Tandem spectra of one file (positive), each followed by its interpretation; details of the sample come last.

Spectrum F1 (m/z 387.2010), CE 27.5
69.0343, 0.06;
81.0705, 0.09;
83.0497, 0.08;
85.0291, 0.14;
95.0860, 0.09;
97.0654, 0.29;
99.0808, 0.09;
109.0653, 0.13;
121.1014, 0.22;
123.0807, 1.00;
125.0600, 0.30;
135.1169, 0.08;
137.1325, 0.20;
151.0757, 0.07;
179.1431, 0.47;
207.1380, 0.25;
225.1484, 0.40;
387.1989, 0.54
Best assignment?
Neutral losses: C6H10O5 to 225.1484, C6H12O6 to 207.1380. Ranked ion formulas (unconfirmed): C19H31O8+ (score 0.78, explains 86%). If C19H31O8+: assigned ions: 225.1484 C13H21O3+, 207.1380 C13H19O2+, 179.1431 C12H19O+, 151.0757 C9H11O2+, 137.1325 C10H17+, 135.1169 C10H15+, 125.0600 C7H9O2+, 123.0807 C8H11O+, 121.1014 C9H13+, 109.0653 C7H9O+, 99.0808 C6H11O+, 97.0654 C6H9O+, 95.0860 C7H11+, 85.0291 C4H5O2+, 83.0497 C5H7O+, 81.0705 C6H9+, 69.0343 C4H5O+. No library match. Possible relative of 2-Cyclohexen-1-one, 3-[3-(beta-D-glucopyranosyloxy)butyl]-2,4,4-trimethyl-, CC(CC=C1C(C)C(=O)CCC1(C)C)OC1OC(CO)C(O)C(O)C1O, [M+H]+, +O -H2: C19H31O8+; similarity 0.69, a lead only.

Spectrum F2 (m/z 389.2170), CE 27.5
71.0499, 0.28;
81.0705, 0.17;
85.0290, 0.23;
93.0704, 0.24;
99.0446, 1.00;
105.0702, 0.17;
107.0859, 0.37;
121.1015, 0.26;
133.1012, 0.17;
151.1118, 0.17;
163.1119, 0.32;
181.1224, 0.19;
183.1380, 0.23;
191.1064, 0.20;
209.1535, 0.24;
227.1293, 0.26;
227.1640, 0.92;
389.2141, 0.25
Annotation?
Ion C19H33O8+, likely [M+H]+ of C19H32O8; structure open. Estimated probability 0.88.
Annotated peaks: 71.0499 C4H7O+; 81.0705 C6H9+; 85.0290 C4H5O2+; 93.0704 C7H9+; 99.0446 C5H7O2+; 105.0702 C8H9+; 107.0859 C8H11+; 121.1015 C9H13+; 133.1012 C10H13+; 151.1118 C10H15O+; 163.1119 C11H15O+; 181.1224 C11H17O2+; 183.1380 C11H19O2+; 191.1064 C12H15O2+; 209.1535 C13H21O2+; 227.1640 C13H23O3+; 389.2141 C19H33O8+ precursor

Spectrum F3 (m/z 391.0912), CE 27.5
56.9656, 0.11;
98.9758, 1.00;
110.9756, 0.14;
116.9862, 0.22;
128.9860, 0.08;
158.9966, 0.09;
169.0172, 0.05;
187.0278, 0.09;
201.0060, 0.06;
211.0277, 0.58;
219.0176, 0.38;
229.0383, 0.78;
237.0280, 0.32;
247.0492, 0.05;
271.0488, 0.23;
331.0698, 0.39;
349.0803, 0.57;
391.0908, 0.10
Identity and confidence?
Likely calcium adduct ion: CaC14H23O10+. Estimated probability 0.69.

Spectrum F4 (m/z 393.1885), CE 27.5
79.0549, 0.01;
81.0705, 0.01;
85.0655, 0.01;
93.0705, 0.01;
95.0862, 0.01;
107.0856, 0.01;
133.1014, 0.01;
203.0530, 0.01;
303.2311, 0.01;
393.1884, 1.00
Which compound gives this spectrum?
Tentative composition C19H30NaO7+. Estimated probability 0.51.
Ranked candidates for C19H30O7 [M+Na]+: Cytospolide H, CC(=O)OC(C)CCCC1OC(=O)C(C)C(OC(C)=O)C=CCCC1O, p=20%; none of these, p=80%
Annotated peaks: 79.0549 C6H7+; 81.0705 C6H9+; 85.0655 C5H9O+; 93.0705 C7H9+; 95.0862 C7H11+; 107.0856 C8H11+; 133.1014 C10H13+; 203.0530 C6H12NaO6+; 393.1884 C19H30NaO7+ precursor

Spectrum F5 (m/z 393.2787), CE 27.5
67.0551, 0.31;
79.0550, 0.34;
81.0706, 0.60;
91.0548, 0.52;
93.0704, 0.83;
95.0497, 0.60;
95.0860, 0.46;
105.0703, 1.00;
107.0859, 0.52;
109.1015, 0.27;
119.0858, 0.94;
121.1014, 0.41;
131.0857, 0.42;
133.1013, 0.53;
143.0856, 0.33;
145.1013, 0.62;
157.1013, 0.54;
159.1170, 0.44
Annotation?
Ion C27H37O2+, likely [M+H]+ of C27H36O2; structure open. Class: Prenol lipids. Estimated probability 0.75.
Ranked candidates for C27H36O2 [M+H]+: 3-hydroxy-10'-apo-alpha-carotenal, CC(C=CC=O)=CC=CC=C(C)C=CC=C(C)C=CC1C(C)=CC(O)CC1(C)C, p=37%; none of these, p=63%
Annotated peaks: 67.0551 C5H7+; 79.0550 C6H7+; 81.0706 C6H9+; 91.0548 C7H7+; 93.0704 C7H9+; 95.0497 C6H7O+; 95.0860 C7H11+; 105.0703 C8H9+; 107.0859 C8H11+; 109.1015 C8H13+; 119.0858 C9H11+; 121.1014 C9H13+; 131.0857 C10H11+; 133.1013 C10H13+; 143.0856 C11H11+; 145.1013 C11H13+; 157.1013 C12H13+; 159.1170 C12H15+

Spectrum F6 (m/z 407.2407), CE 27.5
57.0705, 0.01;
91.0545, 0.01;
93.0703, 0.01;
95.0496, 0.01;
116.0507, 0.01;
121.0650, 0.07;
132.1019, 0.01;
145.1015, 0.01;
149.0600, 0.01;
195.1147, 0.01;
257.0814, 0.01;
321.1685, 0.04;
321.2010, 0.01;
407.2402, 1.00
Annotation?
By mass alone: 145.1015 C11H13+, 132.1019 C6H14NO2+, 121.0650 C8H9O+, 95.0496 C6H7O+, 93.0703 C7H9+, 91.0545 C7H7+, 57.0705 C4H9+. Formula: undetermined. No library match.

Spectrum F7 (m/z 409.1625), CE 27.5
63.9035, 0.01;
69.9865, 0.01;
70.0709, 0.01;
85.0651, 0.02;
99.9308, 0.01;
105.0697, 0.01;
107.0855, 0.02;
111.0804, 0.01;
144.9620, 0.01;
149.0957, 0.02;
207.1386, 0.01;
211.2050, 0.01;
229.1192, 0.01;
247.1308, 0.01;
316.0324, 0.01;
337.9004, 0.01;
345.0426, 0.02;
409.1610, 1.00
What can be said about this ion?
Tentative composition C22H26NaO6+. Estimated probability 0.70.
Annotated peaks: 85.0651 C5H9O+; 105.0697 C8H9+; 107.0855 C8H11+; 111.0804 C7H11O+; 149.0957 C10H13O+; 207.1386 C13H19O2+; 229.1192 C13H18NaO2+; 247.1308 C13H20NaO3+; 409.1610 C22H26NaO6+ precursor

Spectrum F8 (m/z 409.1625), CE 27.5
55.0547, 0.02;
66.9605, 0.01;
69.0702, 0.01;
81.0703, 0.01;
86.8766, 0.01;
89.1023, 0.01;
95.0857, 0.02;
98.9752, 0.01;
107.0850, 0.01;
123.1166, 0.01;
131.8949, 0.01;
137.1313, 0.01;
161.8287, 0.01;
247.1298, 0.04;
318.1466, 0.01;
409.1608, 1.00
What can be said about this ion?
Tentative composition C22H26NaO6+. Estimated probability 0.90.
Annotated peaks: 55.0547 C4H7+; 69.0702 C5H9+; 81.0703 C6H9+; 95.0857 C7H11+; 107.0850 C8H11+; 123.1166 C9H15+; 247.1298 C13H20NaO3+; 318.1466 C18H22O5+•; 409.1608 C22H26NaO6+ precursor

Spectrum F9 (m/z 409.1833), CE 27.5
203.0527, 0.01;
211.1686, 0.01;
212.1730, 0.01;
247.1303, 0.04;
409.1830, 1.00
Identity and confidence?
Tentative composition C19H30NaO8+. Estimated probability 0.81.
Annotated peaks: 203.0527 C6H12NaO6+; 211.1686 C13H23O2+; 247.1303 C13H20NaO3+; 409.1830 C19H30NaO8+ precursor

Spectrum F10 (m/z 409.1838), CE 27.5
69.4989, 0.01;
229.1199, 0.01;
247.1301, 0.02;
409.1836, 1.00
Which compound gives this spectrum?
The ion is C19H30NaO8+. Estimated probability 0.99.
Annotated peaks: 229.1199 C13H18NaO2+; 247.1301 C13H20NaO3+; 409.1836 C19H30NaO8+ precursor

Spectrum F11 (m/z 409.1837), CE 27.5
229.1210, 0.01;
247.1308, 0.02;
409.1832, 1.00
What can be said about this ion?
The ion is C19H30NaO8+. Estimated probability 0.99.
Annotated peaks: 247.1308 C13H20NaO3+; 409.1832 C19H30NaO8+ precursor

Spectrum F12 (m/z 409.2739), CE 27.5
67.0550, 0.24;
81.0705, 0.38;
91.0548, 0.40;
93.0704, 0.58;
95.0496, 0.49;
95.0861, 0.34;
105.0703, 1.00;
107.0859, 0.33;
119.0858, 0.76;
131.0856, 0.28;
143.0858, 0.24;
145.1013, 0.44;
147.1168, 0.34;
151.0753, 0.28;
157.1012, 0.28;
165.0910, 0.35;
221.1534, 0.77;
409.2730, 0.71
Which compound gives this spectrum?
Ion C27H37O3+, likely [M+H]+ of C27H36O3; structure open. Class: Prenol lipids. Estimated probability 0.81.
Ranked candidates for C27H36O3 [M+H]+: Apo-10'-violaxanthal, CC(C=CC=O)=CC=CC=C(C)C=CC=C(C)C=CC12OC1(C)CC(O)CC2(C)C, p=23%; CC(C=CC=O)=CC=CC=C(C)C=CC=C(C)C1C=C2C(C)(C)CC(O)CC2(C)O1 (in silico), p=5%; CC(=O)CCCC(C)(C)C(=O)C=CC(C)=CC=CC(C)=CC=CC=C(C)C=CC=O, p=3%; none of these, p=69%
Annotated peaks: 67.0550 C5H7+; 81.0705 C6H9+; 91.0548 C7H7+; 93.0704 C7H9+; 95.0496 C6H7O+; 95.0861 C7H11+; 105.0703 C8H9+; 107.0859 C8H11+; 119.0858 C9H11+; 131.0856 C10H11+; 143.0858 C11H11+; 145.1013 C11H13+; 147.1168 C11H15+; 151.0753 C9H11O2+; 157.1012 C12H13+; 165.0910 C10H13O2+; 221.1534 C14H21O2+; 409.2730 C27H37O3+ precursor

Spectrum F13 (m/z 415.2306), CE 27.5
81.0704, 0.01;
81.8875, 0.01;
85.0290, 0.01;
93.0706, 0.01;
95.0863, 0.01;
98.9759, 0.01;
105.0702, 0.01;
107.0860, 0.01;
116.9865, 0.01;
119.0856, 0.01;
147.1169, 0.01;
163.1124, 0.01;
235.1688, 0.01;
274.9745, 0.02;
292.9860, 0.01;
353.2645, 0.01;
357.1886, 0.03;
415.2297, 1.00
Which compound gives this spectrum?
By mass alone: 163.1124 C11H15O+, 147.1169 C11H15+, 119.0856 C9H11+, 107.0860 C8H11+, 105.0702 C8H9+, 85.0290 C4H5O2+, 81.0704 C6H9+. Formula: undetermined. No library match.

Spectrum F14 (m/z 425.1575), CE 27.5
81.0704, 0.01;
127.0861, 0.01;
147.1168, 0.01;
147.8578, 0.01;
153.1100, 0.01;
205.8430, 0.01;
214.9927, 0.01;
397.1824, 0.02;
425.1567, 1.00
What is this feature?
By mass alone: 147.1168 C11H15+, 81.0704 C6H9+. Formula: undetermined. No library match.

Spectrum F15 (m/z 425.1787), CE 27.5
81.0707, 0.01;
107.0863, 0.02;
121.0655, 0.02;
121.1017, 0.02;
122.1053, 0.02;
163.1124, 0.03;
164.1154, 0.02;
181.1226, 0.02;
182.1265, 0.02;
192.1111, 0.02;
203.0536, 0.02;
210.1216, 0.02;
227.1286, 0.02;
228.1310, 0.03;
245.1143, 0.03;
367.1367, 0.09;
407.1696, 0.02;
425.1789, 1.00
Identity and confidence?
Neutral losses: C6H12O6 to 245.1143. By mass alone: 163.1124 C11H15O+, 121.1017 C9H13+. Formula: undetermined. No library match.

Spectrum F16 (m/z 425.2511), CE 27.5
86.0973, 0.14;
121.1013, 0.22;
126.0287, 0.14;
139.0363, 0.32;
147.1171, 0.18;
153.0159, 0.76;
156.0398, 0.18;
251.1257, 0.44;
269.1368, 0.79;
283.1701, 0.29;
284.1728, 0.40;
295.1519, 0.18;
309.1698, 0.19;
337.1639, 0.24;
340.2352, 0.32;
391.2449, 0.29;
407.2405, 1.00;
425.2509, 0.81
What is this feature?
Neutral losses: H2O to 407.2405. By mass alone: 147.1171 C11H15+, 121.1013 C9H13+. Formula: undetermined. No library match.

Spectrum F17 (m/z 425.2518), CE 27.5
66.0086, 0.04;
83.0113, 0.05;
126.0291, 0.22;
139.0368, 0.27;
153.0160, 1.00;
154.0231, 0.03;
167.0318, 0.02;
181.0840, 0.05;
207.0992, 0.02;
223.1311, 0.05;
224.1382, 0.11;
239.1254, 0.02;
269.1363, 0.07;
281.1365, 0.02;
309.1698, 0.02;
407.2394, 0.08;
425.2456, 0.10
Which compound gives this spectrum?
Ranked ion formulas (unconfirmed): C21H38NaO7+ (score 0.35, explains 76%). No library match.

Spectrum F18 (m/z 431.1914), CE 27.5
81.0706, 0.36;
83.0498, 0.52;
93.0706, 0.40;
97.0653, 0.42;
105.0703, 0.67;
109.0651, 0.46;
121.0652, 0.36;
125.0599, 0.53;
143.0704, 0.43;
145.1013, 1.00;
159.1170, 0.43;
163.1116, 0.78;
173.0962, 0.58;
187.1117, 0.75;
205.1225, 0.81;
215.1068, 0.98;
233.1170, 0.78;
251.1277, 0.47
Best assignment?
Ion C20H31O10+, likely [M+H]+ of C20H30O10; structure open. Estimated probability 0.83.
Ranked candidates for C20H30O10 [M+H]+: CC(C=CC(=O)O)=CC=CCC(OC1OC(CO)C(O)C(O)C1O)C(C)CC(=O)O, p=44%; none of these, p=56%
Annotated peaks: 81.0706 C6H9+; 83.0498 C5H7O+; 93.0706 C7H9+; 97.0653 C6H9O+; 105.0703 C8H9+; 109.0651 C7H9O+; 121.0652 C8H9O+; 125.0599 C7H9O2+; 143.0704 C7H11O3+; 145.1013 C11H13+; 159.1170 C12H15+; 163.1116 C11H15O+; 173.0962 C12H13O+; 187.1117 C13H15O+; 205.1225 C13H17O2+; 215.1068 C14H15O2+; 233.1170 C14H17O3+; 251.1277 C14H19O4+

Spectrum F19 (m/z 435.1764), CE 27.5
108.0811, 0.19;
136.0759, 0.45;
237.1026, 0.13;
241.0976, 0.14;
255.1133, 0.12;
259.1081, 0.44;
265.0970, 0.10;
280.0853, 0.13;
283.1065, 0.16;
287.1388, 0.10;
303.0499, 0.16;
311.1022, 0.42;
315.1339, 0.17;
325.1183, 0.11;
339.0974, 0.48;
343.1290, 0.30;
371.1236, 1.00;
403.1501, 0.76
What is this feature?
Ion C21H27N2O8+, likely [M+H]+ of C21H26N2O8; structure open. Estimated probability 0.79.
Annotated peaks: 108.0811 C7H10N+; 136.0759 C8H10NO+; 237.1026 C15H13N2O+; 241.0976 C14H13N2O2+; 255.1133 C15H15N2O2+; 259.1081 C14H15N2O3+; 287.1388 C16H19N2O3+; 303.0499 C15H11O7+; 315.1339 C17H19N2O4+; 325.1183 C18H17N2O4+; 339.0974 C18H15N2O5+ (C3H12O3 lost); 343.1290 C18H19N2O5+ (C3H8O3 lost); 371.1236 C19H19N2O6+ (C2H8O2 lost); 403.1501 C20H23N2O7+ (CH4O lost)

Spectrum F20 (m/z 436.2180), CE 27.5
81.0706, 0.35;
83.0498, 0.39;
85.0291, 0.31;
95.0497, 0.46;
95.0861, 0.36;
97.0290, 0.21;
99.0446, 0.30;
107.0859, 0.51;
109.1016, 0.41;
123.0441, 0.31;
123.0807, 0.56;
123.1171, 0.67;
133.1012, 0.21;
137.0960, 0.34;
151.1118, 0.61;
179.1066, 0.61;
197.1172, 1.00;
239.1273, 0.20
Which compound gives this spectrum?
Tentative composition C19H34NO10+. Estimated probability 0.59.
Annotated peaks: 81.0706 C6H9+; 83.0498 C5H7O+; 85.0291 C4H5O2+; 95.0497 C6H7O+; 95.0861 C7H11+; 97.0290 C5H5O2+; 99.0446 C5H7O2+; 107.0859 C8H11+; 109.1016 C8H13+; 123.0441 C7H7O2+; 123.0807 C8H11O+; 123.1171 C9H15+; 133.1012 C10H13+; 137.0960 C9H13O+; 151.1118 C10H15O+; 179.1066 C11H15O2+; 197.1172 C11H17O3+; 239.1273 C13H19O4+

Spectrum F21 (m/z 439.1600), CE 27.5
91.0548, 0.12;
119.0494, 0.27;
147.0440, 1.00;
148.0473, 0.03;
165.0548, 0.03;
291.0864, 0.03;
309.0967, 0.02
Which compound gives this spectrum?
Ion C21H27O10+, likely [M+H]+ of C21H26O10; structure open. Class: Cinnamic acids and derivatives. Estimated probability 0.84.
Ranked candidates for C21H26O10 [M+H]+: O=C(C=Cc1ccc(O)cc1)OC1C(OC2CC=CC(O)C2O)OC(CO)C(O)C1O, p=13%; CC1CC(OC2OC(COC(=O)C=Cc3ccc(O)cc3)C(O)C(O)C2O)CC(=O)O1 (in silico), p=6%; none of these, p=81%
Annotated peaks: 91.0548 C7H7+; 119.0494 C8H7O+; 147.0440 C9H7O2+

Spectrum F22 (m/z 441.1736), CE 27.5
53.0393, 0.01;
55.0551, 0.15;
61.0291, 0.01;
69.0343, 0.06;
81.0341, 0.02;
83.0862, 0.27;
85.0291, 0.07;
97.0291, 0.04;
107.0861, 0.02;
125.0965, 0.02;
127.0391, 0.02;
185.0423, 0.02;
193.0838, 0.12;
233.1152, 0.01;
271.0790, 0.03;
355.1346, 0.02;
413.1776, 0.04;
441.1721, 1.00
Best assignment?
By mass alone: 127.0391 C6H7O3+, 125.0965 C8H13O+, 107.0861 C8H11+, 81.0341 C5H5O+. Formula: undetermined. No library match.

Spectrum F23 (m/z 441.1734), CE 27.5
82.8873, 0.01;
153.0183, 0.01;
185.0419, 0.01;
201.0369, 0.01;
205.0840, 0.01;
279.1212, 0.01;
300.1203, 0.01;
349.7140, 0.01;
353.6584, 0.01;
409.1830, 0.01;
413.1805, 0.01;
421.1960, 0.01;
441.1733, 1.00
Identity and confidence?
Tentative composition C19H30NaO10+. Estimated probability 0.71.
Ranked candidates for C19H30O10 [M+Na]+: COC(=O)CC(O)C(C)CC=CC=C(C)C(=O)OC1OC(CO)C(O)C(O)C1O, p=34%; none of these, p=66%
Annotated peaks: 153.0183 C7H5O4+; 185.0419 C6H10NaO5+; 201.0369 C6H10NaO6+; 205.0840 C10H14NaO3+; 279.1212 C13H20NaO5+; 300.1203 C14H20O7+•; 441.1733 C19H30NaO10+ precursor

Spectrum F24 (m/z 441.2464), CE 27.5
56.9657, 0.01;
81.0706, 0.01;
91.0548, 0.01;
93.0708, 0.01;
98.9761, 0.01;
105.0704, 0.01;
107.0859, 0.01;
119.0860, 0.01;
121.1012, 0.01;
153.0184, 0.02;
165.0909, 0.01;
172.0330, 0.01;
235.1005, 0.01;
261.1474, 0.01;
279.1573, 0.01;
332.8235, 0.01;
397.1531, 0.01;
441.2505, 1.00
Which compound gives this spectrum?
By mass alone: 121.1012 C9H13+, 119.0860 C9H11+, 107.0859 C8H11+, 105.0704 C8H9+, 91.0548 C7H7+. Possible markers: 91.0548 (benzyl or tropylium). Formula: undetermined. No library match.

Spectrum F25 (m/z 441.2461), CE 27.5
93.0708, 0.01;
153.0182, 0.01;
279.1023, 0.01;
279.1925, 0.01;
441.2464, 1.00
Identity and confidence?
Tentative composition C21H38NaO8+. Estimated probability 0.83.
Annotated peaks: 93.0708 C7H9+; 153.0182 C7H5O4+; 279.1925 C15H28NaO3+; 441.2464 C21H38NaO8+ precursor

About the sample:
Organism listed for the study: Bergenia purpurascens
Instrument: Q Exactive
Study: Reference metabolome of Bergenia purpurascens, several tissues, redundant spectra removed
